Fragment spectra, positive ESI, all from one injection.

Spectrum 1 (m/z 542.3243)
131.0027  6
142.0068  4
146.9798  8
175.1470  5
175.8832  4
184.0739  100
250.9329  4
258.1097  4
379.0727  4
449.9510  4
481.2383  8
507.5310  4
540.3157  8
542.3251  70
A weak lead: LPC 20:5, C28H48NO7P, [M+H]+. (p = 0.58). Elutes at 453 s.
Peaks:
542.3251 precursor
258.1097 C8H21NO6P+
184.0739 C5H15NO4P+

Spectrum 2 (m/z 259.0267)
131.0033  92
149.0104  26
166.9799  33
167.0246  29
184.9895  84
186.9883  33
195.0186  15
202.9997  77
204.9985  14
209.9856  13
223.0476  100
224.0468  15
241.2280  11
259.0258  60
Likely metal adduct ion. (p = 0.63). Elutes at 455 s.

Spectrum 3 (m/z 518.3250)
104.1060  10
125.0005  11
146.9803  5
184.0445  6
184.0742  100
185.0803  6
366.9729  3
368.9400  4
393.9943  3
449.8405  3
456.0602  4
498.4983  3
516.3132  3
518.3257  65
A weak lead: LPC 18:3, C26H48NO7P, [M+H]+. This scan alone may not settle the call. (p = 0.55). Elutes at 455 s.
Peaks:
518.3257 precursor
184.0742 C5H15NO4P+
125.0005 C2H6O4P+

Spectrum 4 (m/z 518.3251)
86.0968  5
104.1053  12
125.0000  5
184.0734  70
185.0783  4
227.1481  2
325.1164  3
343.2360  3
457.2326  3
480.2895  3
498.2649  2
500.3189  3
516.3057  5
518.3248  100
A weak lead: LPC 18:3, C26H48NO7P, [M+H]+. This scan alone may not settle the call. (p = 0.54). Elutes at 456 s.
Peaks:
518.3248 precursor
184.0734 C5H15NO4P+
125.0000 C2H6O4P+
86.0968 C5H12N+

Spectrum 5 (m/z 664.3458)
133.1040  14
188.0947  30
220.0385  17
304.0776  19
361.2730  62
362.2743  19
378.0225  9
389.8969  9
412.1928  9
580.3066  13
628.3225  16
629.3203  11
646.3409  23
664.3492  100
Ion formula probably C31H55NO12P+. This scan alone may not settle the call. Elutes at 461 s.

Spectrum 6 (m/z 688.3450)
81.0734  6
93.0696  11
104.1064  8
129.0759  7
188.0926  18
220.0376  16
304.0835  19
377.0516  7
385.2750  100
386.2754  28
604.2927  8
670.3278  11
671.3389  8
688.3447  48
Tentatively CCC=CCC=CCC=CCC=CCC=CCC=CCCC(=O)OC(CO)COP(=O)(O)OCCNCC1(O)OCC(O)C(O)C1O or a related isomer (C33H54NO12P, [M+H]+). This scan alone may not settle the call. (p = 0.50). Elutes at 462 s.
Peaks:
688.3447 precursor
604.2927 C28H47NO11P+ (loss of C5H8O)
385.2750 C25H37O3+
304.0835 C15H14NO6+
220.0376 C7H11NO5P+
188.0926 C8H14NO4+
104.1064 C5H14NO+
93.0696 C7H9+
Ranked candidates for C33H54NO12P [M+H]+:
CCC=CCC=CCC=CCC=CCC=CCC=CCCC(=O)OC(CO)COP(=O)(O)OCCNCC1(O)OCC(O)C(O)C1O (0.27)
CCC=CCC=CCC=CCC=CCC=CCC=CCCC(=O)OCC(O)COP(=O)(O)OCCNCC1(O)OCC(O)C(O)C1O (0.24)
none of these (0.49)

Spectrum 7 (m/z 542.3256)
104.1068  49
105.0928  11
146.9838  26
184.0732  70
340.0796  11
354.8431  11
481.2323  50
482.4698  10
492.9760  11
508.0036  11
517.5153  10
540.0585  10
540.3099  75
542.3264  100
Composition C28H49NO7P+; not identified further. Elutes at 462 s.

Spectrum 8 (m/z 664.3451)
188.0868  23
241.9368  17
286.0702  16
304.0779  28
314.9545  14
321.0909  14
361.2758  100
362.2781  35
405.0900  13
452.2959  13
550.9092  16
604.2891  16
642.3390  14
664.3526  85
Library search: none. No formula scored well. Elutes at 462 s.

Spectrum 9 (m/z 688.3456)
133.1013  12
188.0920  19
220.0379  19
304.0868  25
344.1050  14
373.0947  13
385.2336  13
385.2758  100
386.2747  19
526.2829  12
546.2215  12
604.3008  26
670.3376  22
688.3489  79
Tentatively CCC=CCC=CCC=CCC=CCC=CCC=CCCC(=O)OC(CO)COP(=O)(O)OCCNCC1(O)OCC(O)C(O)C1O or a related isomer (C33H54NO12P, [M+H]+). This scan alone may not settle the call. (p = 0.50). Elutes at 463 s.
Peaks:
688.3489 precursor
670.3376 C33H53NO11P+ (loss of H2O)
604.3008 C29H49O11P+•
546.2215 C25H39O11P+•
526.2829 C30H40NO7+
385.2758 C25H37O3+
385.2336 C17H38O7P+
344.1050 C18H19NO4P+
220.0379 C7H11NO5P+
188.0920 C8H14NO4+
133.1013 C10H13+
Ranked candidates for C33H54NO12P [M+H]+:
CCC=CCC=CCC=CCC=CCC=CCC=CCCC(=O)OC(CO)COP(=O)(O)OCCNCC1(O)OCC(O)C(O)C1O (0.27)
CCC=CCC=CCC=CCC=CCC=CCC=CCCC(=O)OCC(O)COP(=O)(O)OCCNCC1(O)OCC(O)C(O)C1O (0.24)
none of these (0.49)

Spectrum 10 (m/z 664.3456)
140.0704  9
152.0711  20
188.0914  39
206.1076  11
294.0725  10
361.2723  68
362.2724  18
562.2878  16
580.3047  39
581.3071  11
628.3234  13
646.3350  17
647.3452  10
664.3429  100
C31H55NO12P+; most likely C31H54NO12P as [M+H]+. No structure assigned. (p = 0.78). Elutes at 465 s.
Peaks:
664.3429 precursor
647.3452 C31H54NO11P+•
646.3350 C31H53NO11P+ (loss of H2O)
628.3234 C31H51NO10P+ (loss of 2 H2O)
580.3047 C30H47NO8P+ (loss of CH8O4)
188.0914 C8H14NO4+
152.0711 C8H10NO2+
140.0704 C7H10NO2+
Ranked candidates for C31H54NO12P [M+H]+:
CCCCCC=CCC=CCC=CCC=CCCCC(=O)OC(CO)COP(=O)(O)OCCNCC1(O)OCC(O)C(O)C1O (in silico) (0.13)
CCCCCC=CCC=CCC=CCC=CCCCC(=O)OCC(O)COP(=O)(O)OCCNCC1(O)OCC(O)C(O)C1O (in silico) (0.06)
none of these (0.81)

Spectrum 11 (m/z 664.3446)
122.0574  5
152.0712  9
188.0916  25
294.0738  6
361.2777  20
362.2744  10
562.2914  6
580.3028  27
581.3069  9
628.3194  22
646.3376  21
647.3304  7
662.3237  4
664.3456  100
C31H55NO12P+; most likely C31H54NO12P as [M+H]+. No structure assigned. (p = 0.77). Elutes at 466 s.
Peaks:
664.3456 precursor
646.3376 C31H53NO11P+ (loss of H2O)
580.3028 C30H47NO8P+ (loss of CH8O4)
361.2777 C26H35N+•
294.0738 C10H17NO7P+
188.0916 C8H14NO4+
152.0712 C8H10NO2+
Ranked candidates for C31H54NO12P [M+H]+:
CCCCCC=CCC=CCC=CCC=CCCCC(=O)OC(CO)COP(=O)(O)OCCNCC1(O)OCC(O)C(O)C1O (in silico) (0.13)
CCCCCC=CCC=CCC=CCC=CCCCC(=O)OCC(O)COP(=O)(O)OCCNCC1(O)OCC(O)C(O)C1O (in silico) (0.06)
none of these (0.81)

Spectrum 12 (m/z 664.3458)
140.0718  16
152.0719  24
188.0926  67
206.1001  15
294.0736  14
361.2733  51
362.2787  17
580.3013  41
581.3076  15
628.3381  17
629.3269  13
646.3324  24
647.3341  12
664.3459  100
Ion formula probably C31H55NO12P+. (p = 0.81). Elutes at 467 s.
Peaks:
664.3459 precursor
580.3013 C27H49O11P+•
361.2733 C23H37O3+
294.0736 C10H17NO7P+
188.0926 C8H14NO4+
152.0719 C8H10NO2+
140.0718 C7H10NO2+

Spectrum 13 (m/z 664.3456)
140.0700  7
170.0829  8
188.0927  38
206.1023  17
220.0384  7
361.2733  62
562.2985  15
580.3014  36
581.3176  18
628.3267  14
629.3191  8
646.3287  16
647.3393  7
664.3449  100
C31H55NO12P+; most likely C31H54NO12P as [M+H]+. No structure assigned. (p = 0.86). Elutes at 468 s.
Peaks:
664.3449 precursor
628.3267 C31H51NO10P+ (loss of 2 H2O)
562.2985 C23H49NO12P+
361.2733 C23H37O3+
220.0384 C7H11NO5P+
206.1023 C8H16NO5+
188.0927 C8H14NO4+
140.0700 C7H10NO2+
Ranked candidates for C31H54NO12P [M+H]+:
CCCCCC=CCC=CCC=CCC=CCCCC(=O)OC(CO)COP(=O)(O)OCCNCC1(O)OCC(O)C(O)C1O (in silico) (0.16)
CCCCCC=CCC=CCC=CCC=CCCCC(=O)OCC(O)COP(=O)(O)OCCNCC1(O)OCC(O)C(O)C1O (in silico) (0.05)
none of these (0.79)

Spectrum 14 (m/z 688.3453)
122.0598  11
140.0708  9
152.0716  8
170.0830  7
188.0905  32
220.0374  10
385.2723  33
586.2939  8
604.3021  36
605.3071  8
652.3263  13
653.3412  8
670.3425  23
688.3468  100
Tentatively CCC=CCC=CCC=CCC=CCC=CCC=CCCC(=O)OC(CO)COP(=O)(O)OCCNCC1(O)OCC(O)C(O)C1O or a related isomer (C33H54NO12P, [M+H]+). (p = 0.51). Elutes at 469 s.
Peaks:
688.3468 precursor
652.3263 C33H51NO10P+ (loss of 2 H2O)
586.2939 C32H45NO7P+
385.2723 C18H42O6P+
220.0374 C7H11NO5P+
152.0716 C8H10NO2+
140.0708 C7H10NO2+
122.0598 C7H8NO+
Ranked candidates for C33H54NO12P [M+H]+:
CCC=CCC=CCC=CCC=CCC=CCC=CCCC(=O)OC(CO)COP(=O)(O)OCCNCC1(O)OCC(O)C(O)C1O (0.37)
CCC=CCC=CCC=CCC=CCC=CCC=CCCC(=O)OCC(O)COP(=O)(O)OCCNCC1(O)OCC(O)C(O)C1O (0.33)
none of these (0.30)

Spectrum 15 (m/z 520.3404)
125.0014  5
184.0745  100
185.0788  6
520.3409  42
Likely the lipid LPC 18:2 (C26H50NO7P, [M+H]+). (p = 0.84). Elutes at 470 s.
Peaks:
520.3409 precursor
184.0745 C5H15NO4P+

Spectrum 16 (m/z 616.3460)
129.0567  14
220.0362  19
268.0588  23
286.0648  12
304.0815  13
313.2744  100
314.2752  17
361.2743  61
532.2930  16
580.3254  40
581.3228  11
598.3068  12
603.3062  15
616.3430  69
C27H55NO12P+; most likely C27H54NO12P as [M+H]+. No structure assigned. Likely class: Glycerophospholipids. This scan alone may not settle the call. (p = 0.74). Elutes at 471 s.
Peaks:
616.3430 precursor
580.3254 C27H51NO10P+ (loss of 2 H2O)
313.2744 C19H37O3+
268.0588 C8H15NO7P+
220.0362 C7H11NO5P+
129.0567 C9H7N+•
Ranked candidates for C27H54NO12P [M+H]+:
CCCCCCCCCCCCCCCC(=O)OCC(O)COP(=O)(O)OCCNCC1(O)OCC(O)C(O)C1O (0.28)
CCCCCCCCCCCCCCCC(=O)OC(CO)COP(=O)(O)OCCNCC1(O)OCC(O)C(O)C1O (0.09)
none of these (0.63)

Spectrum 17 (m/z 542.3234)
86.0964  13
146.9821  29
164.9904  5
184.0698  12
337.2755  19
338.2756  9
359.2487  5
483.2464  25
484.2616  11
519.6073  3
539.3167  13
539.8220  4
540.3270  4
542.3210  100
Composition C26H50NNaO7P+; not identified further. This scan alone may not settle the call. Elutes at 472 s.

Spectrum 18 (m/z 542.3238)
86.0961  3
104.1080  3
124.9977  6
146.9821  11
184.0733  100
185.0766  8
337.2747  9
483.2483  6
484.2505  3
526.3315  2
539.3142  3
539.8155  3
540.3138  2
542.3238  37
Ion formula probably C26H50NNaO7P+. Likely class: Glycerophospholipids. (p = 0.87). Elutes at 473 s.
Peaks:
542.3238 precursor
483.2483 C23H41NaO7P+ (loss of C3H9N)
337.2747 C21H37O3+
146.9821 C2H5NaO4P+

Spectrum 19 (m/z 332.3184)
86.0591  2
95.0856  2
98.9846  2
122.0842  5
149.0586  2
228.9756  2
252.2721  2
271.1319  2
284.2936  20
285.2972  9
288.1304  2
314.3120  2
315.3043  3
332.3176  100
Ion formula probably C19H42NO3+. This scan alone may not settle the call. Elutes at 473 s.

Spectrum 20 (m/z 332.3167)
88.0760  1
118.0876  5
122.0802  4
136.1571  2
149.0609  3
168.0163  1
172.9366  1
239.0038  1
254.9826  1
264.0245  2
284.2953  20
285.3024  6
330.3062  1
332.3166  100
Ion formula probably C19H42NO3+. (p = 0.80). Elutes at 474 s.
Peaks:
332.3166 precursor
284.2953 C18H38NO+ (loss of CH4O2)
88.0760 C4H10NO+

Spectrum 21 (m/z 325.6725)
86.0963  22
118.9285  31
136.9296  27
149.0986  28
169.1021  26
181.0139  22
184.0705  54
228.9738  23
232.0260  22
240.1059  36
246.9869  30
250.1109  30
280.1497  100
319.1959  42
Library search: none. No formula scored well. Fragments with one fitting formula: 86.0963 C5H12N+. Elutes at 474 s.

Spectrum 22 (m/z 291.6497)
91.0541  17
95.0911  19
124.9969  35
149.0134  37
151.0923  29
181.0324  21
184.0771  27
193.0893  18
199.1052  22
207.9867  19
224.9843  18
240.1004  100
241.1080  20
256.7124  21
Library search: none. No formula scored well. Fragments with one fitting formula: 91.0541 C7H7+. Often a marker: 91.0541 (benzyl or tropylium); isomers are possible. Elutes at 475 s.

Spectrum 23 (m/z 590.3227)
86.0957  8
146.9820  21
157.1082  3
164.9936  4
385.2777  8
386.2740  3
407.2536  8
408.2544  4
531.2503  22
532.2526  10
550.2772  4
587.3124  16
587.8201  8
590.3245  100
A weak lead: LPC 22:6, C30H50NO7P, [M+Na]+. (p = 0.52). Elutes at 475 s.
Peaks:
590.3245 precursor
531.2503 C27H41NaO7P+ (loss of C3H9N)
407.2536 C18H41NaO6P+
385.2777 C28H35N+•
164.9936 C2H7NaO5P+
146.9820 C2H5NaO4P+
86.0957 C5H12N+

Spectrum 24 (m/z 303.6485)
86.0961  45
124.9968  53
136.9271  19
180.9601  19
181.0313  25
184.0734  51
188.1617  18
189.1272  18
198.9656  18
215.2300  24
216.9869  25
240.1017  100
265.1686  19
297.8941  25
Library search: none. No formula scored well. Fragments with one fitting formula: 86.0961 C5H12N+. Elutes at 476 s.

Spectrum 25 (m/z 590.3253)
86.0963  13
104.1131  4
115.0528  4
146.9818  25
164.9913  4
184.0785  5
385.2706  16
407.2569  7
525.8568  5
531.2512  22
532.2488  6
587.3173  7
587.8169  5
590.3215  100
A weak lead: LPC 22:6, C30H50NO7P, [M+Na]+. This scan alone may not settle the call. (p = 0.68). Elutes at 476 s.
Peaks:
590.3215 precursor
531.2512 C27H41NaO7P+ (loss of C3H9N)
146.9818 C2H5NaO4P+
86.0963 C5H12N+

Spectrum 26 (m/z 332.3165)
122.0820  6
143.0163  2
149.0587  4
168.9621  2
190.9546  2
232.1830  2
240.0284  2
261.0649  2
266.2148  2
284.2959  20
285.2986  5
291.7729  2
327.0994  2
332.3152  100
Ion formula probably C19H42NO3+. (p = 0.79). Elutes at 477 s.
Peaks:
332.3152 precursor
284.2959 C18H38NO+ (loss of CH4O2)
122.0820 C4H12NO3+

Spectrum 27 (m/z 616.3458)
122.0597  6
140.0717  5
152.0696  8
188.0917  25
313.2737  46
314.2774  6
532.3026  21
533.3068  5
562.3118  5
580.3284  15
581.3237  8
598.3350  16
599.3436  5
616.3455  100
C27H55NO12P+; most likely C27H54NO12P as [M+H]+. No structure assigned. (p = 0.85). Elutes at 478 s.
Peaks:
616.3455 precursor
598.3350 C27H53NO11P+ (loss of H2O)
580.3284 C27H51NO10P+ (loss of 2 H2O)
532.3026 C26H47NO8P+ (loss of CH8O4)
313.2737 C19H37O3+
188.0917 C8H14NO4+
140.0717 C7H10NO2+
122.0597 C7H8NO+
Ranked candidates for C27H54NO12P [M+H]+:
CCCCCCCCCCCCCCCC(=O)OCC(O)COP(=O)(O)OCCNCC1(O)OCC(O)C(O)C1O (0.18)
CCCCCCCCCCCCCCCC(=O)OC(CO)COP(=O)(O)OCCNCC1(O)OCC(O)C(O)C1O (0.12)
none of these (0.70)

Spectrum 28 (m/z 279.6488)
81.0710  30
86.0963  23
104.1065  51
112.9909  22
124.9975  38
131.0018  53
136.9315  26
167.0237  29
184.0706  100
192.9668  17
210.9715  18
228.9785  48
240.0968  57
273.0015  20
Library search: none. No formula scored well. Elutes at 479 s.

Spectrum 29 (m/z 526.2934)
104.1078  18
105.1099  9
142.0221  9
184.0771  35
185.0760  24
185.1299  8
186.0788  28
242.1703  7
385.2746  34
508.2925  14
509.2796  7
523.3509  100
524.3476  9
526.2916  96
Composition C27H45NO7P+; not identified further. This scan alone may not settle the call. Elutes at 480 s.

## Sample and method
Organism or sample type: Mus musculus
Acquired on: maXis
Study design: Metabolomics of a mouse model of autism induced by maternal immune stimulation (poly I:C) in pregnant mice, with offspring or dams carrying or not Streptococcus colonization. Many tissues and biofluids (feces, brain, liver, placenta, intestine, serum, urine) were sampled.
Run details: material: liver; treatment: poly I:C, Streptococcus
Title: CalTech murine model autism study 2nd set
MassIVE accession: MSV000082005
